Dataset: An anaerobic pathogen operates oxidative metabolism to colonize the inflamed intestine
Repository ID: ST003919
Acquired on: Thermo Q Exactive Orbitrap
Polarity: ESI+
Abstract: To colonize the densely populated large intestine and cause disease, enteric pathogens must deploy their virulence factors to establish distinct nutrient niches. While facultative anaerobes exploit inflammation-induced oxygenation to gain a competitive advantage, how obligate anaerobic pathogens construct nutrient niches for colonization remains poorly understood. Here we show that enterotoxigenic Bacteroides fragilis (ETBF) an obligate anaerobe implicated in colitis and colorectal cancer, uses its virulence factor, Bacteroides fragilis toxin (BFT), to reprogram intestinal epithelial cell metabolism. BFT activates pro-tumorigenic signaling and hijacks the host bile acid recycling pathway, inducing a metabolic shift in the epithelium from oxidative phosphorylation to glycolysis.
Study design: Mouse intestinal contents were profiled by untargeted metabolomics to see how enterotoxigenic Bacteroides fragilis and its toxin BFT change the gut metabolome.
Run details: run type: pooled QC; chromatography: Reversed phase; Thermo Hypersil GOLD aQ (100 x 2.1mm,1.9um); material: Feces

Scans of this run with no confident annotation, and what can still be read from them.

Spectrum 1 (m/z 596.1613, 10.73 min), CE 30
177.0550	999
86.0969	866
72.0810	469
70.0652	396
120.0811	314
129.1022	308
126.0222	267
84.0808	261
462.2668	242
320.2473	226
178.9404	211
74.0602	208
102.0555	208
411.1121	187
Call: The ion is C26H30NO15+. This scan alone may not settle the call. Estimated probability 0.94.
Peak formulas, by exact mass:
  177.0550 = C10H9O3+

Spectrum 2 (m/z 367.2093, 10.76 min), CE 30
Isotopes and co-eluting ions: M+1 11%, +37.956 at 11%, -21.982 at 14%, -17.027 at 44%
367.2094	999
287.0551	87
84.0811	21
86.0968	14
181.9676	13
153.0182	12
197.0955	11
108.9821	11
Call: By mass alone: 86.0968 C5H12N+, 84.0811 C5H10N+. Often a marker: 86.0968 (leucine or isoleucine immonium), 84.0811 (lysine or pipecolate immonium); isomers are possible. No formula scored well. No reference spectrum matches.

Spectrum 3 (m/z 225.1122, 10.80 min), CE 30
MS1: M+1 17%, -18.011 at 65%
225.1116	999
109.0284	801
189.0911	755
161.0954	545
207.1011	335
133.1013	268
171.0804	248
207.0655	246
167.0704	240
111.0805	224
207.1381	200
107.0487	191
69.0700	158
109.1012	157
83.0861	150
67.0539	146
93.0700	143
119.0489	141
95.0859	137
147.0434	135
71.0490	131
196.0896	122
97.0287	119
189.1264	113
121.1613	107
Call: Ion C12H17O4+, likely [M+H]+ of C12H16O4; structure open. Estimated probability 0.83.
Peak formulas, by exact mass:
  225.1116 = C12H17O4+ precursor
  207.1011 = C12H15O3+
  189.0911 = C12H13O2+
  171.0804 = C12H11O+
  167.0704 = C9H11O3+
  161.0954 = C11H13O+
  147.0434 = C9H7O2+
  133.1013 = C10H13+
  119.0489 = C8H7O+
  111.0805 = C7H11O+
  109.1012 = C8H13+
  109.0284 = C6H5O2+
  107.0487 = C7H7O+
  97.0287 = C5H5O2+
  95.0859 = C7H11+
  93.0700 = C7H9+
  83.0861 = C6H11+
  71.0490 = C4H7O+
  69.0700 = C5H9+
  67.0539 = C5H7+
Candidates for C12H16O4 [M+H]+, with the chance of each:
  7-(2,5-dioxocyclopent-3-en-1-yl)heptanoic acid, O=C(O)CCCCCCC1C(=O)C=CC1=O, p=0.37
  none of these, p=0.63

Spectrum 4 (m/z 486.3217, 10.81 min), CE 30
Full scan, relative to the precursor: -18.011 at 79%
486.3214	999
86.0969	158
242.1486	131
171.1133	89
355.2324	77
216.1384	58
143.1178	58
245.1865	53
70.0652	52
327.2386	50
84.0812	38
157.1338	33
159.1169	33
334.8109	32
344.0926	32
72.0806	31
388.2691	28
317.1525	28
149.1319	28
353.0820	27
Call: Tentative composition C29H44NO5+. This scan alone may not settle the call.

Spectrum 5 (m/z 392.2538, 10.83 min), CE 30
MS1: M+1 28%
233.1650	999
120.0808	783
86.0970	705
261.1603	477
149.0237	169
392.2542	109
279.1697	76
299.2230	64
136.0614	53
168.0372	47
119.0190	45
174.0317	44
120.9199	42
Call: [M+H]+ of C21H33N3O4; a weak lead is Phe-Leu-Ile, CCC(C)C(NC(=O)C(CC(C)C)NC(=O)C(N)Cc1ccccc1)C(=O)O or something close to it. Class: Polypeptides. Estimated probability 0.52.
Peak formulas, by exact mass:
  392.2542 = C21H34N3O4+ precursor
  299.2230 = C17H31O4+
  279.1697 = C15H23N2O3+
  261.1603 = C15H21N2O2+
  233.1650 = C14H21N2O+
  149.0237 = C8H5O3+
  136.0614 = C4H10NO4+
  120.0808 = C8H10N+
  86.0970 = C5H12N+

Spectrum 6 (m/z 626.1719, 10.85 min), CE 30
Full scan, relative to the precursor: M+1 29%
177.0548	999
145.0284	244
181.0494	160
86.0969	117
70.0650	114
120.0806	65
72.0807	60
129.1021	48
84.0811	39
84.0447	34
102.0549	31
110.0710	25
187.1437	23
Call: Ion C27H32NO16+, likely [M+NH4]+ of C27H28O16; structure open. Estimated probability 0.75.
Peak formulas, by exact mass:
  181.0494 = C9H9O4+
  177.0548 = C10H9O3+
  145.0284 = C9H5O2+

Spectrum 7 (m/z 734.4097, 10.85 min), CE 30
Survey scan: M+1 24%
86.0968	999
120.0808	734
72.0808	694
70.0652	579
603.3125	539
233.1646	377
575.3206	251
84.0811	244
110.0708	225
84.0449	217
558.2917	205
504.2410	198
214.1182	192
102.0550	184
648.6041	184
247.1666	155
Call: Tentative composition C35H56N7O10+. Estimated probability 0.69.
Peak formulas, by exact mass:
  603.3125 = C29H43N6O8+
  558.2917 = C28H40N5O7+
  504.2410 = C19H34N7O9+
  247.1666 = C12H19N6+
  233.1646 = C14H21N2O+
  214.1182 = C9H16N3O3+
  120.0808 = C8H10N+
  110.0708 = C5H8N3+
  102.0550 = C4H8NO2+
  86.0968 = C5H12N+
  84.0811 = C5H10N+
  84.0449 = C4H6NO+
  72.0808 = C4H10N+
  70.0652 = C4H8N+

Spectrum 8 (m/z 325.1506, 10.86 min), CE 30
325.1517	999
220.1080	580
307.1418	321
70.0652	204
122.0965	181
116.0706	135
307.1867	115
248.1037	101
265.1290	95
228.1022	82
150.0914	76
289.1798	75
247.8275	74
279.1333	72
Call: Ion C14H21N4O5+, likely [M+H]+ of C14H20N4O5; structure open. Class: Carboxylic acids and derivatives. Estimated probability 0.84.
Peak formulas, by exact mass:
  325.1517 = C14H21N4O5+ precursor
  265.1290 = C12H17N4O3+
  248.1037 = C12H14N3O3+
  220.1080 = C11H14N3O2+
  150.0914 = C9H12NO+
  122.0965 = C8H12N+
  116.0706 = C5H10NO2+
  70.0652 = C4H8N+

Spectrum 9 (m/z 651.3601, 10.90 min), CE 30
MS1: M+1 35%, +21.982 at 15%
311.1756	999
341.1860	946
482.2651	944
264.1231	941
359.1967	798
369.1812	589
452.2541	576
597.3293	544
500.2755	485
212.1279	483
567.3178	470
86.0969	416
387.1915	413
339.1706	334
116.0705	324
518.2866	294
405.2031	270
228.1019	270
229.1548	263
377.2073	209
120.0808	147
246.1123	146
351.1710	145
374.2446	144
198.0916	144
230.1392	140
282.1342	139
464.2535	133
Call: Tentative composition C32H51N4O10+. Estimated probability 0.64.
Peak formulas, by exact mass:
  597.3293 = C32H45N4O7+
  518.2866 = C27H40N3O7+
  500.2755 = C27H38N3O6+
  482.2651 = C29H38O6+•
  464.2535 = C24H36N2O7+•
  405.2031 = C21H29N2O6+
  387.1915 = C21H27N2O5+
  377.2073 = C20H29N2O5+
  374.2446 = C21H32N3O3+
  369.1812 = C21H25N2O4+
  359.1967 = C20H27N2O4+
  351.1710 = C21H23N2O3+
  341.1860 = C20H25N2O3+
  339.1706 = C20H23N2O3+
  311.1756 = C19H23N2O2+
  282.1342 = C14H20NO5+
  264.1231 = C14H18NO4+
  246.1123 = C14H16NO3+
  230.1392 = C11H20NO4+
  229.1548 = C11H21N2O3+
  228.1019 = C14H14NO2+
  212.1279 = C11H18NO3+
  198.0916 = C13H12NO+
  120.0808 = C8H10N+
  116.0705 = C5H10NO2+
  86.0969 = C5H12N+

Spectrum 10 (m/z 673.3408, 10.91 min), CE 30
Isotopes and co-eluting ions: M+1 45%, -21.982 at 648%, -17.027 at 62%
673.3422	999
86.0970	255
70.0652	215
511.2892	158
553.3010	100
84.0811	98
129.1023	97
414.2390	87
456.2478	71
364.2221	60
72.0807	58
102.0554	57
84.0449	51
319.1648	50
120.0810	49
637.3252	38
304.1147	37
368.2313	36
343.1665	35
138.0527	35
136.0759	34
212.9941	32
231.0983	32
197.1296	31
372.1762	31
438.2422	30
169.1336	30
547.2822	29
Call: Tentative composition C32H50N4NaO10+. Estimated probability 0.71.
Peak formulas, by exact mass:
  673.3422 = C32H50N4NaO10+ precursor
  511.2892 = C26H40N4NaO5+
  456.2478 = C23H35N3NaO5+
  414.2390 = C23H32N3O4+
  372.1762 = C16H26N3O7+
  368.2313 = C20H31N3NaO2+
  319.1648 = C17H23N2O4+
  231.0983 = C9H15N2O5+
  169.1336 = C9H17N2O+
  138.0527 = C5H9NNaO2+
  136.0759 = C8H10NO+
  129.1023 = C6H13N2O+
  120.0810 = C8H10N+
  102.0554 = C4H8NO2+
  86.0970 = C5H12N+
  84.0811 = C5H10N+
  84.0449 = C4H6NO+
  72.0807 = C4H10N+
  70.0652 = C4H8N+

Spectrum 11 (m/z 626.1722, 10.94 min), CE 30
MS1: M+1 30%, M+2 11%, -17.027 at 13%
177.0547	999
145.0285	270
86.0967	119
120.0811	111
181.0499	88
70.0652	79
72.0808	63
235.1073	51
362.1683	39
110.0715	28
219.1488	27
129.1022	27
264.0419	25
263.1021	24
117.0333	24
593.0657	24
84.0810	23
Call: Ion C27H32NO16+, likely [M+NH4]+ of C27H28O16; structure open. Estimated probability 0.75.
Peak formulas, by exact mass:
  181.0499 = C9H9O4+
  177.0547 = C10H9O3+
  145.0285 = C9H5O2+

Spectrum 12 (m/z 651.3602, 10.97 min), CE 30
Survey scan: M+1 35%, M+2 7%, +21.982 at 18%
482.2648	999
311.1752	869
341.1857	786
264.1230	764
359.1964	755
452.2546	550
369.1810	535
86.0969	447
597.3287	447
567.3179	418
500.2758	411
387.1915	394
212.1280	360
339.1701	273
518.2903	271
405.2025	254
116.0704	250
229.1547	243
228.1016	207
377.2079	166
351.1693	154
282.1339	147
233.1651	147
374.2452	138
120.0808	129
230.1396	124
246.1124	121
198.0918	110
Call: Tentative composition C32H51N4O10+. Estimated probability 0.64.
Peak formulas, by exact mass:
  597.3287 = C32H45N4O7+
  518.2903 = C30H38N4O4+•
  500.2758 = C27H38N3O6+
  452.2546 = C28H36O5+•
  405.2025 = C21H29N2O6+
  387.1915 = C21H27N2O5+
  377.2079 = C20H29N2O5+
  369.1810 = C21H25N2O4+
  359.1964 = C20H27N2O4+
  341.1857 = C20H25N2O3+
  339.1701 = C20H23N2O3+
  311.1752 = C19H23N2O2+
  282.1339 = C14H20NO5+
  264.1230 = C14H18NO4+
  246.1124 = C14H16NO3+
  233.1651 = C14H21N2O+
  230.1396 = C11H20NO4+
  229.1547 = C11H21N2O3+
  228.1016 = C14H14NO2+
  212.1280 = C11H18NO3+
  198.0918 = C13H12NO+
  120.0808 = C8H10N+
  116.0704 = C5H10NO2+
  86.0969 = C5H12N+

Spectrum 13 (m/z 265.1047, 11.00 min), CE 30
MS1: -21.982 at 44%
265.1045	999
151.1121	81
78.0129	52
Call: Ion C12H18NaO5+, likely [M+Na]+ of C12H18O5; structure open. Another ion of the same compound would help confirm this. Estimated probability 0.87.
Peak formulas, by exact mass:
  265.1045 = C12H18NaO5+ precursor
  151.1121 = C10H15O+

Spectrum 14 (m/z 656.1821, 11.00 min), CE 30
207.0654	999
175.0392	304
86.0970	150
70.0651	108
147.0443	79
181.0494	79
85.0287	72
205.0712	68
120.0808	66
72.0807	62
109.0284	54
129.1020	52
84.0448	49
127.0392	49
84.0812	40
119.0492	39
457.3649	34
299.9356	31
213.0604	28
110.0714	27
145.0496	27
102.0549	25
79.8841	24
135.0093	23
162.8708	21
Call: Tentative composition C28H34NO17+. Estimated probability 0.80. The spectrum may be mixed.
Peak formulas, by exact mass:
  207.0654 = C11H11O4+
  205.0712 = C8H13O6+
  181.0494 = C9H9O4+
  175.0392 = C10H7O3+
  147.0443 = C9H7O2+
  127.0392 = C6H7O3+
  109.0284 = C6H5O2+
  85.0287 = C4H5O2+

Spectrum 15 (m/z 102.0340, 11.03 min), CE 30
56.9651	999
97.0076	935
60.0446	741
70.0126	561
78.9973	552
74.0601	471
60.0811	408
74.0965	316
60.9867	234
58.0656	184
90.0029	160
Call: No formula scored well. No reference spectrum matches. The spectrum may be mixed.

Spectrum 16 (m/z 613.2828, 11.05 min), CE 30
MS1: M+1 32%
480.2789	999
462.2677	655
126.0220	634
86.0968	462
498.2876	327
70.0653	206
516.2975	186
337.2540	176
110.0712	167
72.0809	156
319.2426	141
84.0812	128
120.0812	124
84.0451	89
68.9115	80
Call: Ion C26H49N2O10S2+, likely [M+NH4]+ of C26H45NO10S2; structure open. Class: Steroids and steroid derivatives. Estimated probability 0.87.
Peak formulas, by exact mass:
  337.2540 = C24H33O+
  126.0220 = C2H8NO3S+
  120.0812 = C8H10N+
  86.0968 = C5H12N+
  84.0812 = C5H10N+
  84.0451 = C4H6NO+
  72.0809 = C4H10N+
  70.0653 = C4H8N+

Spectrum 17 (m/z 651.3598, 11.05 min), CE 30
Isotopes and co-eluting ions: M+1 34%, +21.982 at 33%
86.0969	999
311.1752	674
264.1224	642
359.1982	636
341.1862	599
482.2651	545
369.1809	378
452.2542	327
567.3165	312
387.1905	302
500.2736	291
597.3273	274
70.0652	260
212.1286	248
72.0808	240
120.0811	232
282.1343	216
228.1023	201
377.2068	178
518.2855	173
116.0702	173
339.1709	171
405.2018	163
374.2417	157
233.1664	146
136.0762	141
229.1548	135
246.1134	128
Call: Tentative composition C32H51N4O10+. Estimated probability 0.64.
Peak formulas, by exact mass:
  597.3273 = C32H45N4O7+
  518.2855 = C27H40N3O7+
  500.2736 = C24H40N2O9+•
  482.2651 = C29H38O6+•
  405.2018 = C21H29N2O6+
  387.1905 = C21H27N2O5+
  377.2068 = C20H29N2O5+
  369.1809 = C21H25N2O4+
  341.1862 = C20H25N2O3+
  339.1709 = C20H23N2O3+
  311.1752 = C19H23N2O2+
  282.1343 = C14H20NO5+
  264.1224 = C14H18NO4+
  246.1134 = C14H16NO3+
  229.1548 = C11H21N2O3+
  228.1023 = C14H14NO2+
  212.1286 = C11H18NO3+
  136.0762 = C8H10NO+
  120.0811 = C8H10N+
  116.0702 = C5H10NO2+
  86.0969 = C5H12N+
  72.0808 = C4H10N+
  70.0652 = C4H8N+

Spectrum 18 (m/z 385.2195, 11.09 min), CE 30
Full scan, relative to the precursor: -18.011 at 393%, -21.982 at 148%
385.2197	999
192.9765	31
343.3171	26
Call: The ion is C18H34NaO7+. Another ion of the same compound would help confirm this.

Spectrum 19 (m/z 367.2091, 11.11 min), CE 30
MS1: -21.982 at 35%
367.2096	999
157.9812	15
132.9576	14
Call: Tentative composition C18H32NaO6+. This scan alone may not settle the call.
